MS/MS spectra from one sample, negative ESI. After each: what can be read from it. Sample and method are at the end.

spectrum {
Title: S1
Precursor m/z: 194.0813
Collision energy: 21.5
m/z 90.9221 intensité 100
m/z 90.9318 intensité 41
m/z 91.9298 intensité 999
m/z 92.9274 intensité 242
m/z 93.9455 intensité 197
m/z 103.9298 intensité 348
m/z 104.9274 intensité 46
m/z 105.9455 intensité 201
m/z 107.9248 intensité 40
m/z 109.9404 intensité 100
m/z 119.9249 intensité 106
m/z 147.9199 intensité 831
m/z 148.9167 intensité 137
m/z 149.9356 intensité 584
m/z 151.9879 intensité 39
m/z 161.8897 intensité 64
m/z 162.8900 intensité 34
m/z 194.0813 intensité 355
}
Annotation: Reads as inorganic or metal-containing ion. (p = 0.80) The spectrum may be mixed. It comes off at 1051 s.

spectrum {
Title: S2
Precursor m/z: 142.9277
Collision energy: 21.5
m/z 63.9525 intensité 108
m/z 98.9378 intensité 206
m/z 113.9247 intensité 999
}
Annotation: Reads as inorganic or metal-containing ion. This scan alone may not settle the call. (p = 0.78). It comes off at 1051 s.

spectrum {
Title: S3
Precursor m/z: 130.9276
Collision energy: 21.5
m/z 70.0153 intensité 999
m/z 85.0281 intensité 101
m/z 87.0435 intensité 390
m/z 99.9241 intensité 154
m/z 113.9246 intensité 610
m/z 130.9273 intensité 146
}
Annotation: Reads as inorganic or metal-containing ion. This scan alone may not settle the call. (p = 0.78) The spectrum may be mixed. It comes off at 1051 s.

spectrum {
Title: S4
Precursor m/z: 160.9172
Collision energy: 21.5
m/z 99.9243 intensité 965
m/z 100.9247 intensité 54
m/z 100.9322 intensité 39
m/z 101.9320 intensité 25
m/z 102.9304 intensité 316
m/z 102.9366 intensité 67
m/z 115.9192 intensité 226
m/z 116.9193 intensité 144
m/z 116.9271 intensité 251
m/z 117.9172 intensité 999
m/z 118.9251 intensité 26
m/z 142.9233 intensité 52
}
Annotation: Reads as inorganic or metal-containing ion. (p = 0.80) The spectrum may be mixed. It comes off at 1052 s.

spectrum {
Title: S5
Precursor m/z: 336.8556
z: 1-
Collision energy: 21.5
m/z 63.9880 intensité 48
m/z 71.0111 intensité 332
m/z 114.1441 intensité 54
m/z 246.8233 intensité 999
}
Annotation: Reads as inorganic or metal-containing ion. This scan alone may not settle the call. (p = 0.78). It comes off at 1052 s.

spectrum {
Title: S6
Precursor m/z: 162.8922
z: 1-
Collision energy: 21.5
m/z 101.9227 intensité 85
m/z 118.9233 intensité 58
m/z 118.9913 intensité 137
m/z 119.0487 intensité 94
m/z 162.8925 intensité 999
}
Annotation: Reads as inorganic or metal-containing ion. This scan alone may not settle the call. (p = 0.78). It comes off at 1052 s.

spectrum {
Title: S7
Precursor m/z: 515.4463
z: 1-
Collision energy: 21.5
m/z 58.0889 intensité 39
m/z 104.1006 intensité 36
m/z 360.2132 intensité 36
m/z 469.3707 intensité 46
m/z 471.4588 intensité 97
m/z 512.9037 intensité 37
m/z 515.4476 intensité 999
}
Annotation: The ion is C34H59O3-. This scan alone may not settle the call. It comes off at 1053 s.

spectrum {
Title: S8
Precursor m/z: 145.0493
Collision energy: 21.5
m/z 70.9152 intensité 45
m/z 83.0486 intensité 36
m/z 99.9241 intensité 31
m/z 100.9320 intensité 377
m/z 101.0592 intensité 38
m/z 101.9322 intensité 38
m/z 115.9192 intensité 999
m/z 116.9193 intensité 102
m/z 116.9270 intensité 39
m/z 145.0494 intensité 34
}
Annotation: Reads as inorganic or metal-containing ion. (p = 0.80) The spectrum may be mixed. It comes off at 1053 s.

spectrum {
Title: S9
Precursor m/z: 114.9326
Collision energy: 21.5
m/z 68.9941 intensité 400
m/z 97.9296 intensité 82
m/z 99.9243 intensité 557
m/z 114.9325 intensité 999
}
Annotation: Reads as inorganic or metal-containing ion. This scan alone may not settle the call. (p = 0.78). It comes off at 1053 s.

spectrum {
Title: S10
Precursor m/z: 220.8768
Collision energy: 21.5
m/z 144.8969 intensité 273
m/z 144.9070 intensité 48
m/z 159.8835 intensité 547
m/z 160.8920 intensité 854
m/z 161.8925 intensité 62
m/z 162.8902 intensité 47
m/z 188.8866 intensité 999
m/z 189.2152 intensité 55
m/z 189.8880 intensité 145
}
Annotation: Reads as inorganic or metal-containing ion. (p = 0.80). It comes off at 1054 s.

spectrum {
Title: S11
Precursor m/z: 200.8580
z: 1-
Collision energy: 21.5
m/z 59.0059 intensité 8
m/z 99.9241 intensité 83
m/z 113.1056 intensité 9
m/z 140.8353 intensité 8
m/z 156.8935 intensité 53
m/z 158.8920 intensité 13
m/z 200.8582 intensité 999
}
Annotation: Reads as inorganic or metal-containing ion. (p = 0.80). It comes off at 1054 s.

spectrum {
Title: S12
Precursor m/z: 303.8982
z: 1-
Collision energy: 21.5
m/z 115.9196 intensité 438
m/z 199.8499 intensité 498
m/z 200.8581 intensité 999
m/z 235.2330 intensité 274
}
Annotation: Reads as inorganic or metal-containing ion. This scan alone may not settle the call. (p = 0.78). It comes off at 1055 s.

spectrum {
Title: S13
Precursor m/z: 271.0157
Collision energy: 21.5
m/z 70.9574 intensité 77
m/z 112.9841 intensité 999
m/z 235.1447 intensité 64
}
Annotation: Reads as inorganic or metal-containing ion. This scan alone may not settle the call. (p = 0.78). It comes off at 1055 s.

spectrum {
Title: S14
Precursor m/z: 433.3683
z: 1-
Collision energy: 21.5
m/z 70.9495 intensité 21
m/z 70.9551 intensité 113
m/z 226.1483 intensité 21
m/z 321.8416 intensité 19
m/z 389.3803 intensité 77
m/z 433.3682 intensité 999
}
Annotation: Ion formula probably C28H49O3-. It comes off at 1056 s.

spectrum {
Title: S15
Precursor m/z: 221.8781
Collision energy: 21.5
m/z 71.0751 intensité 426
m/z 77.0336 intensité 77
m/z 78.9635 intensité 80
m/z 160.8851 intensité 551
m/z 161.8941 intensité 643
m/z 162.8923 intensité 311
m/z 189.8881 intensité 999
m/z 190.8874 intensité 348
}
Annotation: Reads as inorganic or metal-containing ion. (p = 0.80). It comes off at 1056 s.

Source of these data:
Organism: Solanum lycopersicum
MS platform: Thermo Q Exactive Plus Orbitrap
Study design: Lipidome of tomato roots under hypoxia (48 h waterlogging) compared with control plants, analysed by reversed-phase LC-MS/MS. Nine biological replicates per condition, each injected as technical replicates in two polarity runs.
This injection: treatment: hypoxia (48 h waterlogging); material: roots; method: C30 reversed phase, negative mode; extract: isopropanol/chloroform/methanol lipid extraction; strain: Moneymaker
Title: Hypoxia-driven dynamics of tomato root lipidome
